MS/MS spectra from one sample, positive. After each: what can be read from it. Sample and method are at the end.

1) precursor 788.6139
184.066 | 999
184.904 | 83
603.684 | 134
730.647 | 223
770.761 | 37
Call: Tentative composition C44H87NO8P+. A better scan would help confirm this. Elutes at 3683 s.

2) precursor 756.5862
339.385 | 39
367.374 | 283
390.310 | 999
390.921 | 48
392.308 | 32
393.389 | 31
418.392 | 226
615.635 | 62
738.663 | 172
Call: The ion is C43H83NO7P+. A better scan would help confirm this. (p = 0.97). Elutes at 3683 s.
Peak formulas, by exact mass: 390.310: C21H45NO3P+

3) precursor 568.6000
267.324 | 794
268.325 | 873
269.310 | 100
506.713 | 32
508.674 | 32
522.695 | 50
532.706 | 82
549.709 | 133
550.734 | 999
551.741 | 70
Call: The ion is C37H78NO2+. A better scan would help confirm this. Elutes at 3682 s.

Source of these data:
Organism or sample type: Homo sapiens
Acquired on: LTQ Orbitrap Velos
Run details: treatment: mock infection; material: primary human airway epithelial cells; method: lipidomics LC-MS/MS positive mode, HSS T3 column, LTQ Orbitrap Velos; time: 48 h
Data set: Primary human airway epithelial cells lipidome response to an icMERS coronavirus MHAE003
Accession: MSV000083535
